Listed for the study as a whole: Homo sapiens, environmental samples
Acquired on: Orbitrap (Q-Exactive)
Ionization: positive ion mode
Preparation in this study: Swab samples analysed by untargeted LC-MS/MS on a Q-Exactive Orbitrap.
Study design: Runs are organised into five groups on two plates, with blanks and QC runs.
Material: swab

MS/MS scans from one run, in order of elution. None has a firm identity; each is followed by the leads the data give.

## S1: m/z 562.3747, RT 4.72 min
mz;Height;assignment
81.071;122;C6H9+
84.082;61;
87.045;46;
102.092;228;C5H12NO+
123.117;347;
124.122;40;
219.174;390;C15H23O+
220.178;73;
266.179;76;
306.213;95;
362.226;60;
362.269;1000;C22H36NO3+
363.273;239;
562.374;928;C32H52NO7+ precursor
Identity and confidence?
Best ion formula, uncertain: C32H52NO7+.
Ranked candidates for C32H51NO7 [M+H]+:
- CC(C)(C)c1cc(CCC(=O)OCCN2C(C)(C)CC(OC(=O)CCC(=O)O)CC2(C)C)cc(C(C)(C)C)c1O (in silico) (0.19)
- other (0.81)

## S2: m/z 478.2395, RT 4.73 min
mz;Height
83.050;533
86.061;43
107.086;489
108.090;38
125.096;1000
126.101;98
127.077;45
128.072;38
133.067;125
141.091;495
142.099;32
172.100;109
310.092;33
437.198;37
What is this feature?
Low-mass fragments fit 107.086 C8H11+, 83.050 C5H7O+.

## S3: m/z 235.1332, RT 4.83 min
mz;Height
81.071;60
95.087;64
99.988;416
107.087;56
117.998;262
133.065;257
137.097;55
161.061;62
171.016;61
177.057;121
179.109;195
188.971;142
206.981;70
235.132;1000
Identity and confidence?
Best ion formula, uncertain: C14H19O3+.

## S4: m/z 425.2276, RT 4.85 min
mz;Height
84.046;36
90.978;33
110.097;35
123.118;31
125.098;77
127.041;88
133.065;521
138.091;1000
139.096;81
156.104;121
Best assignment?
Best ion formula, uncertain: C24H34NaO5+. Another ion of the same compound would help confirm this. Much of the strong signal is not assigned to this ion.

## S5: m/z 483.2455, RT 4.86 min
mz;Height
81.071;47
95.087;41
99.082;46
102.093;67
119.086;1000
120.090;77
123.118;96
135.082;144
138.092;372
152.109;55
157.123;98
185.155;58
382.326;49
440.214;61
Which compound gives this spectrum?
Low-mass fragments fit 157.123 C9H17O2+, 135.082 C9H11O+, 119.086 C9H11+.

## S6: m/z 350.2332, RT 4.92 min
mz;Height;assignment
81.071;36;
100.076;65;C5H10NO+
102.093;32;
133.065;214;C9H9O+
142.123;349;C8H16NO+
143.128;32;
156.141;39;
177.070;33;
177.091;1000;C11H13O2+
178.094;132;
350.233;214;C20H32NO4+ precursor
What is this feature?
Best ion formula, uncertain: C20H32NO4+. Another ion of the same compound would help confirm this.

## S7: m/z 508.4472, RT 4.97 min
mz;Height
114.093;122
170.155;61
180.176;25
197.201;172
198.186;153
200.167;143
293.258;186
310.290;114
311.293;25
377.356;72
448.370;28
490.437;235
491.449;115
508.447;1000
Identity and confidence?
Neutral losses: H2O to 490.437. Low-mass fragments fit 170.155 C10H20NO+.

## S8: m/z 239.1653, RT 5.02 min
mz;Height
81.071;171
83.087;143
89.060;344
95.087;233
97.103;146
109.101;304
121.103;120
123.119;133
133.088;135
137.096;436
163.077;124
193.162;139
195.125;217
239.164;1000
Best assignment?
The ion is C14H23O3+. A better scan would help confirm this.

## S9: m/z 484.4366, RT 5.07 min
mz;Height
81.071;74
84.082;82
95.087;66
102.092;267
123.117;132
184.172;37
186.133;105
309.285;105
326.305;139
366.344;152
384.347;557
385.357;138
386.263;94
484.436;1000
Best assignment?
Candidate ion formulas, none certain: C29H58NO4+ 0.91. The first would be C29H57NO4 as [M+H]+. Assuming C29H58NO4+: fragments: 384.347 C23H46NO3+, 326.305 C20H40NO2+, 102.092 C5H12NO+.

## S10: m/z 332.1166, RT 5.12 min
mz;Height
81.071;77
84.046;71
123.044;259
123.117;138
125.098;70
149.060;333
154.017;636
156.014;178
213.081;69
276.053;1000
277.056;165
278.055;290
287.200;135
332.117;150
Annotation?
Low-mass fragments fit 123.044 C7H7O2+. Candidate ion formulas, none certain: C17H19ClN3O2+ 0.38; C14H22NO6S+ 0.28.

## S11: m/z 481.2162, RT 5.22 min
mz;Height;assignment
107.087;99;C8H11+
123.118;134;
125.097;197;C8H13O+
141.018;777;
263.129;514;C15H19O4+
265.109;724;C14H17O5+
266.110;96;
310.131;449;C18H18N2O3+•
312.105;699;C12H19NNaO7+
382.340;261;
387.222;378;
434.216;917;
435.221;156;
481.215;1000;C21H34N2NaO9+ precursor
What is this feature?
Best ion formula, uncertain: C21H34N2NaO9+.

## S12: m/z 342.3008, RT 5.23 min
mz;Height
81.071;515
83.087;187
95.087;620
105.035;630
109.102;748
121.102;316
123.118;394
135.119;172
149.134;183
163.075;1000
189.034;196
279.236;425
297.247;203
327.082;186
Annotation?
Best ion formula, uncertain: C20H40NO3+. Another ion of the same compound would help confirm this.

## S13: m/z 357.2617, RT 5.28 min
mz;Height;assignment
81.071;36;
83.087;12;C6H11+
93.071;12;C7H9+
95.087;28;C7H11+
97.102;13;C7H13+
99.081;10;C6H11O+
109.101;46;C8H13+
121.102;12;C9H13+
123.118;15;
296.299;14;
313.184;11;
313.219;33;
317.211;36;
357.261;1000;C18H38NaO5+ precursor
Best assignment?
Best ion formula, uncertain: C18H38NaO5+. A better scan would help confirm this.

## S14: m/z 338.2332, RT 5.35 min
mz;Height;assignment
81.071;63;C6H9+
83.087;32;
95.086;133;C7H11+
97.103;35;
109.103;105;
133.066;33;
149.134;63;
219.105;69;
237.112;154;C13H17O4+
275.203;38;
293.174;1000;C17H25O4+
294.178;256;
303.237;105;
321.246;32;
Best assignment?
Best ion formula, uncertain: C19H32NO4+. Another ion of the same compound would help confirm this.

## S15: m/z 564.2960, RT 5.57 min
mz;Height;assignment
119.086;1000;C9H11+
120.091;104;
129.056;37;
133.065;173;C9H9O+
136.053;43;
138.051;43;
279.122;52;C15H19O5+
What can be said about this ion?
Best ion formula, uncertain: C33H42NO7+.

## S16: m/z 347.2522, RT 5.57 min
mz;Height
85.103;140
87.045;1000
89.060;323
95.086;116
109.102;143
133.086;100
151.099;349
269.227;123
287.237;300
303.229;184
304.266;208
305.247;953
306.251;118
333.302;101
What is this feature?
Low-mass fragments fit 109.102 C8H13+, 95.086 C7H11+, 89.060 C4H9O2+, 87.045 C4H7O2+.

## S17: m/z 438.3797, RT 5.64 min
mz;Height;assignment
85.102;34;
89.060;1000;
90.063;52;
126.128;31;
133.086;741;
134.089;51;
151.096;66;C6H15O4+
177.112;112;
195.123;60;C8H19O5+
239.149;859;C10H23O6+
240.152;105;
421.352;40;
Best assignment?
C23H52NO6+; most likely C23H48O6 as [M+NH4]+. No structure assigned.
Ranked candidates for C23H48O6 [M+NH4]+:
- 2-[2-[2-[2-(2-tridecoxyethoxy)ethoxy]ethoxy]ethoxy]ethanol, CCCCCCCCCCCCCOCCOCCOCCOCCOCCO (0.13)
- CCCCCCCCCCCC(C)OCCOCCOCCOCCOCCO (in silico) (0.08)
- CCCCCCCC(CCCCC)OCCOCCOCCOCCOCCO (0.03)
- other (0.76)

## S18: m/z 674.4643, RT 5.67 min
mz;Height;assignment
83.050;115;C5H7O+
107.049;122;C7H7O+ hydroxybenzyl
163.112;226;C11H15O+
219.174;130;C15H23O+
267.123;1000;C14H19O5+
268.126;137;
323.185;875;C18H27O5+
324.188;199;
415.175;313;
433.186;229;C23H29O8+
471.238;273;
489.247;161;C27H37O8+
527.301;302;
528.303;131;
What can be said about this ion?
Likely CC(C)(C)c1cc(CCC(=O)OCC(CO)(CO)COC(=O)CCc2cc(C(C)(C)C)c(O)c(C(C)(C)C)c2)cc(C(C)(C)C)c1O (C39H60O8, [M+NH4]+).
Ranked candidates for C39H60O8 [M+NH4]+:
- CC(C)(C)c1cc(CCC(=O)OCC(CO)(CO)COC(=O)CCc2cc(C(C)(C)C)c(O)c(C(C)(C)C)c2)cc(C(C)(C)C)c1O (0.76)
- other (0.24)

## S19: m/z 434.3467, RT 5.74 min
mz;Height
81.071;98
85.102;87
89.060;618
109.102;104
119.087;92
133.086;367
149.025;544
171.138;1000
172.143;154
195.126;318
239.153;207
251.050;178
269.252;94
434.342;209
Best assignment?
Low-mass fragments fit 119.087 C9H11+, 109.102 C8H13+, 89.060 C4H9O2+, 85.102 C6H13+.

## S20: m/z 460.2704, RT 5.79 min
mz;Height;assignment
107.086;93;C8H11+
109.103;50;
119.086;1000;C9H11+
120.091;109;
135.080;254;C9H11O+
149.134;38;
195.138;242;C12H19O2+
196.144;39;
281.141;34;
357.215;49;
387.262;49;
403.212;46;C23H31O6+
404.215;55;
415.220;46;
What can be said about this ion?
Best ion formula, uncertain: C26H38NO6+. A better scan would help confirm this.

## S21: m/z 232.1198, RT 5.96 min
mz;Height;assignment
83.061;401;C4H7N2+
107.061;190;C6H7N2+
110.073;64;
122.073;60;
124.088;34;
136.088;36;
148.087;229;C8H10N3+
149.083;46;C7H9N4+
150.066;1000;C7H8N3O+
151.072;62;
151.099;48;C7H11N4+
175.100;33;
188.094;44;C9H10N5+
189.116;66;
What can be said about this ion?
Best ion formula, uncertain: C11H14N5O+. This spectrum alone may not be enough to confirm it.

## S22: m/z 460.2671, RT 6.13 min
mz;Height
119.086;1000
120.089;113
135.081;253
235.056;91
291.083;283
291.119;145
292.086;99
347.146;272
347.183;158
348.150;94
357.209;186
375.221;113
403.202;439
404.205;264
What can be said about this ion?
Neutral losses: C4H8 to 404.205. Low-mass fragments fit 119.086 C9H11+.

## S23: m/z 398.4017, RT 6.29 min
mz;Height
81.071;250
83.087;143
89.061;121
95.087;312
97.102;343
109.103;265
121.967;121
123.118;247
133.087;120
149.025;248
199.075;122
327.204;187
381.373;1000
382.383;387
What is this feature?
Low-mass fragments fit 89.061 C4H9O2+, 83.087 C6H11+.

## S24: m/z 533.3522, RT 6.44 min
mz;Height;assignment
85.077;67;
89.898;51;
117.950;62;
251.046;448;
307.109;600;C16H20O4P+
363.172;1000;C20H28O4P+
419.234;494;
438.149;74;
475.306;216;
Identity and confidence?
Best ion formula, uncertain: C30H50N2O4P+. Another ion of the same compound would help confirm this.

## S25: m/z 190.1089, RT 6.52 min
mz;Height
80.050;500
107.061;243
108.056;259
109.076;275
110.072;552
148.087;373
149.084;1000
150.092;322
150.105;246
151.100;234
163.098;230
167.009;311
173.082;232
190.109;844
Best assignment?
The ion is C9H12N5+.

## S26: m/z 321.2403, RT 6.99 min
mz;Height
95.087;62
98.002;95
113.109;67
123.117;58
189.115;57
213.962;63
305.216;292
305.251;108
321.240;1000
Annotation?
The ion is C18H34NaO3+. Another ion of the same compound would help confirm this.

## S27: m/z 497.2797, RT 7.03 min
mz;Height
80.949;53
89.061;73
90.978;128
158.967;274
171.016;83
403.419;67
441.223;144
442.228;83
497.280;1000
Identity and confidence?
The ion is C28H43NaO4P+. Another ion of the same compound would help confirm this.

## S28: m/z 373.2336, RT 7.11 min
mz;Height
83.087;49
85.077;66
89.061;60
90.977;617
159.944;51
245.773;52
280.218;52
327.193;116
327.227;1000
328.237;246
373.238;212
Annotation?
Neutral losses: C2H6O to 327.193. Low-mass fragments fit 85.077 C4H9N2+.

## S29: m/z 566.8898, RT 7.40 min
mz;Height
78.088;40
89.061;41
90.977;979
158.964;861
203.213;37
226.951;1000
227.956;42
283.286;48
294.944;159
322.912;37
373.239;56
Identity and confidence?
Likely inorganic or metal-containing ion.
